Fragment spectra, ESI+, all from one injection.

{"spectrumId": "S1", "parentMz": 385.3660, "MZ": [321.314, 339.324, 367.350, 322.315, 139.111, 121.102, 303.304, 383.292, 385.368, 97.099, 340.326, 125.133, 135.114, 251.234, 95.084, 219.208, 141.166, 191.187, 185.150, 153.158, 111.078, 213.179], "relInt": [100, 56, 34, 31, 27, 24, 24, 23, 16, 16, 16, 15, 15, 15, 14, 14, 13, 13, 13, 13, 13, 13], "label": ["C22H41O+ (loss of C2H8O2)", "C22H43O2+ (loss of C2H6O)", "C24H47O2+ (loss of H2O)", "", "C9H15O+", "", "C22H39+ (loss of C2H10O3)", "", "C24H49O3+ precursor", "C7H13+", "", "C9H17+", "C10H15+", "", "C7H11+", "", "", "", "C11H21O2+", "", "C7H11O+", ""]}
Assignment: Tentative composition C24H49O3+. RT 12.1 min.
Possible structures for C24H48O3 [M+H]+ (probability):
- 12-hydroxytetracosanoic acid, CCCCCCCCCCCCC(O)CCCCCCCCCCC(=O)O, p=6%
- 17-hydroxytetracosanoic acid, CCCCCCCC(O)CCCCCCCCCCCCCCCC(=O)O, p=5%
- 10-hydroxytetracosanoic acid, CCCCCCCCCCCCCCC(O)CCCCCCCCC(=O)O, p=4%
- not listed, p=85%

{"spectrumId": "S2", "parentMz": 571.3749, "MZ": [571.375, 434.242, 433.232, 365.173, 391.185, 503.311, 366.174, 435.245, 379.181, 502.300, 432.218, 405.232, 363.193, 311.125, 417.240, 429.373, 392.193, 419.215, 568.504, 568.395, 569.415, 299.122], "relInt": [100, 10, 10, 8, 6, 6, 5, 4, 3, 3, 2, 2, 2, 2, 2, 2, 2, 1, 1, 1, 1, 1], "label": ["C38H51O4+ precursor", "", "C28H33O4+ (loss of C10H18)", "C23H25O4+", "C25H27O4+ (loss of C13H24)", "C33H43O4+ (loss of C5H8)", "", "", "", "", "", "", "C24H27O3+", "C19H19O4+", "C28H33O3+ (loss of C10H18O)", "", "", "C27H31O4+ (loss of C11H20)", "", "", "", "C18H19O4+"]}
Assignment: Tentative composition C38H51O4+. This scan alone may not settle the call. RT 12.1 min.

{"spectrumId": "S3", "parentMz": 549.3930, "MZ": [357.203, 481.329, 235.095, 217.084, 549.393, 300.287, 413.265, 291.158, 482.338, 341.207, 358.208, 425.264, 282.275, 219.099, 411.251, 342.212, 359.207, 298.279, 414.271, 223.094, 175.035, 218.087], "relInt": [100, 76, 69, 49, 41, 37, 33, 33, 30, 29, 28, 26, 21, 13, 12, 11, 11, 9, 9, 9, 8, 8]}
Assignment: Neutral losses: C5H8 to 481.329. RT 12.1 min.

{"spectrumId": "S4", "parentMz": 859.5420, "MZ": [287.184, 167.105, 555.353, 273.168, 288.188, 149.095, 185.115, 301.199, 573.361, 125.094, 107.084, 121.101, 556.358, 181.120, 841.529, 168.109, 574.363, 125.058, 435.271, 842.533, 453.285, 471.294], "relInt": [100, 43, 18, 17, 16, 14, 14, 12, 12, 12, 9, 9, 9, 8, 8, 5, 4, 4, 4, 4, 3, 3], "label": ["C15H27O5+", "C10H15O2+", "C30H51O9+", "C14H25O5+", "", "C10H13O+", "C10H17O3+", "C16H29O5+", "C30H53O10+", "C8H13O+", "C8H11+", "C9H13+", "", "C11H17O2+", "C45H77O14+ (loss of H2O)", "", "", "", "", "", "", ""]}
Assignment: Tentative composition C45H79O15+. RT 12.2 min.

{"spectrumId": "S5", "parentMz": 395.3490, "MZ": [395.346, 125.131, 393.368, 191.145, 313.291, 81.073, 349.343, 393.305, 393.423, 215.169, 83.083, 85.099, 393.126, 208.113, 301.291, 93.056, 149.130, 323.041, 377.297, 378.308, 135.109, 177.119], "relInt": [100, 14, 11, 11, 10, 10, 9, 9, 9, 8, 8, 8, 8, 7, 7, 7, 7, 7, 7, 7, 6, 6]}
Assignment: Neutral losses: CH2O2 to 349.343. Low-mass fragments fit 125.131 C9H17+, 85.099 C6H13+. RT 12.2 min.

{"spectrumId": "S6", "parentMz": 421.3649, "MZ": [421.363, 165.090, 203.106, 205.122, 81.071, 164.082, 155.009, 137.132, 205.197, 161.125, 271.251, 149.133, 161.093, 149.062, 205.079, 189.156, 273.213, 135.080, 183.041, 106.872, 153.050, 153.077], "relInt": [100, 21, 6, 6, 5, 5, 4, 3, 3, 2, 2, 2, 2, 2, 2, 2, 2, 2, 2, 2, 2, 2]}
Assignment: Candidate ion formulas, none certain: C27H49O3+ (59% of fragment height). Assuming C27H49O3+: assigned ions: 205.122 C13H17O2+, 165.090 C10H13O2+, 161.093 C11H13O+, 149.133 C11H17+, 137.132 C10H17+, 135.080 C9H11O+, 81.071 C6H9+. RT 12.2 min.

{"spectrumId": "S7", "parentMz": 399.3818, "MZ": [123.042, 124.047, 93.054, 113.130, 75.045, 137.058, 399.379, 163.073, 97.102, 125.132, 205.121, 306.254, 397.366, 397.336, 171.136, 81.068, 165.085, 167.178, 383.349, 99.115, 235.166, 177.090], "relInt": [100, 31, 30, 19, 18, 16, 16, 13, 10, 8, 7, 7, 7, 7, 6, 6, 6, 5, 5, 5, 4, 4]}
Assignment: Low-mass fragments fit 125.132 C9H17+, 113.130 C8H17+, 97.102 C7H13+, 75.045 C3H7O2+. RT 12.2 min.

{"spectrumId": "S8", "parentMz": 403.3550, "MZ": [403.354, 123.042, 137.060, 177.089, 401.337, 191.103, 124.052, 163.074, 138.057, 179.074, 95.047, 229.147, 334.104, 122.968, 191.177, 202.123, 306.273, 141.054, 206.128, 190.117, 375.327, 205.119], "relInt": [100, 72, 24, 10, 9, 7, 7, 7, 6, 5, 5, 3, 3, 3, 3, 3, 3, 3, 3, 3, 3, 2], "label": ["C27H47O2+ precursor", "C7H7O2+", "C8H9O2+", "C11H13O2+", "", "C12H15O2+", "", "C10H11O2+", "", "", "C6H7O+", "", "", "", "", "", "", "", "", "", "", ""]}
Assignment: Tentative composition C27H47O2+. RT 12.2 min.

{"spectrumId": "S9", "parentMz": 427.3912, "MZ": [427.391, 165.088, 425.377, 95.085, 137.132, 409.377, 121.101, 425.341, 81.071, 177.163, 161.132, 123.114, 133.099, 175.145, 109.101, 289.249, 149.130, 205.191, 217.192, 83.083, 111.121, 271.244], "relInt": [100, 43, 41, 40, 39, 37, 36, 34, 33, 31, 31, 29, 24, 22, 20, 20, 19, 17, 17, 17, 16, 15], "label": ["C30H51O+ precursor", "", "", "C7H11+", "C10H17+", "C30H49+ (loss of H2O)", "C9H13+", "", "C6H9+", "C13H21+", "C12H17+", "C9H15+", "C10H13+", "", "C8H13+", "C20H33O+ (loss of C10H18)", "C11H17+", "C15H25+", "C16H25+", "", "", ""]}
Assignment: Likely formula C30H50O ([M+H]+, ion C30H51O+). RT 12.2 min.
Possible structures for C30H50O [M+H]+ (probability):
- Friedelin, CC1C(=O)CCC2C1(C)CCC1C2(C)CCC2(C)C3CC(C)(C)CCC3(C)CCC12C, p=40%
- 3-Epilupeol, C=C(C)C1CCC2(C)CCC3(C)C(CCC4C5(C)CCC(O)C(C)(C)C5CCC43C)C12, p=11%
- Germanicol, CC1(C)C=C2C3CCC4C5(C)CCC(O)C(C)(C)C5CCC4(C)C3(C)CCC2(C)CC1, p=10%
- hopenol B, C=C(C)C1CCC2(C)C1CCC1(C)C2CCC2C3(C)CCC(O)C(C)(C)C3CCC21C, p=6%
- not listed, p=33%

{"spectrumId": "S10", "parentMz": 524.5028, "MZ": [524.502, 298.271, 280.261, 270.276, 281.264, 299.275, 300.284, 282.277, 268.261, 250.251, 95.084, 271.278, 506.455, 521.407, 506.485, 211.168, 109.100, 184.072, 507.463, 97.099, 262.248, 508.504], "relInt": [100, 27, 18, 5, 5, 4, 3, 2, 2, 2, 1, 1, 1, 1, 1, 1, 1, 1, 1, 1, 1, 1], "label": ["C33H66NO3+ precursor", "C18H36NO2+", "C18H34NO+", "C17H36NO+", "", "", "C18H38NO2+", "C18H36NO+", "C17H34NO+", "C17H32N+", "C7H11+", "", "", "", "C33H64NO2+ (loss of H2O)", "C13H23O2+", "C8H13+", "", "", "", "", ""]}
Assignment: Tentative composition C33H66NO3+. RT 12.3 min.

{"spectrumId": "S11", "parentMz": 538.5181, "MZ": [538.518, 282.277, 300.286, 298.272, 280.262, 536.502, 299.273, 284.289, 301.287, 283.279, 262.251, 520.505, 268.262, 270.278, 281.268, 264.266, 252.266, 536.417, 95.086, 250.250, 503.501, 521.506], "relInt": [100, 20, 19, 18, 13, 4, 4, 4, 3, 3, 3, 2, 2, 2, 2, 2, 2, 2, 2, 1, 1, 1], "label": ["C34H68NO3+ precursor", "C18H36NO+", "C18H38NO2+", "C18H36NO2+", "C18H34NO+", "", "", "", "", "", "C18H32N+", "C34H66NO2+ (loss of H2O)", "C17H34NO+", "C17H36NO+", "", "C18H34N+", "C17H34N+", "", "C7H11+", "C17H32N+", "", ""]}
Assignment: Tentative composition C34H68NO3+. RT 12.3 min.

{"spectrumId": "S12", "parentMz": 564.5345, "MZ": [564.535, 282.279, 300.288, 562.428, 301.294, 283.280, 308.294, 298.275, 264.268, 562.521, 270.277, 280.259, 252.268, 546.527, 95.085, 254.282, 546.396, 202.120, 561.525, 310.308, 547.396, 528.506], "relInt": [100, 31, 27, 8, 7, 7, 7, 5, 5, 4, 3, 3, 3, 2, 2, 2, 2, 1, 1, 1, 1, 1], "label": ["C36H70NO3+ precursor", "C18H36NO+", "C18H38NO2+", "", "", "", "C20H38NO+", "C18H36NO2+", "C18H34N+", "", "C17H36NO+", "C18H34NO+", "C17H34N+", "", "C7H11+", "C17H36N+", "", "", "", "C20H40NO+", "", ""]}
Assignment: Tentative composition C36H70NO3+. RT 12.4 min.

{"spectrumId": "S13", "parentMz": 578.5142, "MZ": [578.514, 560.504, 280.262, 298.271, 561.507, 262.253, 282.279, 316.281, 263.235, 576.525, 268.257, 300.294, 562.516, 299.275, 542.495, 264.268, 133.099, 281.262, 564.529, 543.496, 575.386, 245.220], "relInt": [100, 43, 22, 20, 19, 15, 12, 10, 9, 8, 8, 7, 7, 7, 7, 6, 6, 6, 5, 4, 4, 4], "label": ["C36H68NO4+ precursor", "C36H66NO3+ (loss of H2O)", "C18H34NO+", "C18H36NO2+", "", "C18H32N+", "C18H36NO+", "C18H38NO3+", "C18H31O+", "", "", "", "", "", "", "C18H34N+", "C10H13+", "", "", "", "", ""]}
Assignment: Likely formula C36H67NO4 ([M+H]+, ion C36H68NO4+). RT 12.4 min.

{"spectrumId": "S14", "parentMz": 570.5071, "MZ": [570.508, 552.498, 262.251, 280.261, 553.503, 298.270, 282.278, 534.484, 264.264, 263.249, 567.536, 568.529, 281.267, 554.513, 556.379, 535.491, 295.146, 300.292, 272.258, 219.171, 252.265, 283.280], "relInt": [100, 46, 30, 26, 15, 13, 12, 10, 8, 7, 6, 6, 5, 5, 5, 4, 4, 4, 4, 4, 4, 4], "label": ["C34H68NO5+ precursor", "C34H66NO4+ (loss of H2O)", "C18H32N+", "C18H34NO+", "", "C18H36NO2+", "C18H36NO+", "C34H64NO3+ (loss of 2 H2O)", "C18H34N+", "", "", "", "", "", "", "", "", "", "C16H34NO2+", "C15H23O+", "C17H34N+", ""]}
Assignment: Likely formula C34H67NO5 ([M+H]+, ion C34H68NO5+). RT 12.4 min.

{"spectrumId": "S15", "parentMz": 332.3292, "MZ": [332.328, 119.085, 240.266, 91.054, 127.104, 241.271, 120.077, 291.206, 212.225, 319.224, 330.227, 165.113, 137.106, 305.100, 330.304, 175.001, 213.238, 232.063, 240.207, 318.167, 324.694, 120.942], "relInt": [100, 27, 12, 9, 4, 3, 3, 3, 3, 3, 2, 2, 2, 2, 2, 2, 2, 1, 1, 1, 1, 1], "label": ["C23H42N+ precursor", "C9H11+", "C16H34N+ (loss of C7H8)", "C7H7+", "", "", "", "", "", "", "", "", "", "", "", "", "", "", "", "", "", ""]}
Assignment: Tentatively Benzyl-dimethyl-tetradecylammonium, CCCCCCCCCCCCCC[N+](C)(C)Cc1ccccc1 or a related isomer (C23H42N, [M]+). RT 12.5 min.
Possible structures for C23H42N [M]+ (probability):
- Benzyl-dimethyl-tetradecylammonium, CCCCCCCCCCCCCC[N+](C)(C)Cc1ccccc1, p=28%
- not listed, p=72%

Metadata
Organism or sample type: Mus musculus
Acquired on: maXis
Preparation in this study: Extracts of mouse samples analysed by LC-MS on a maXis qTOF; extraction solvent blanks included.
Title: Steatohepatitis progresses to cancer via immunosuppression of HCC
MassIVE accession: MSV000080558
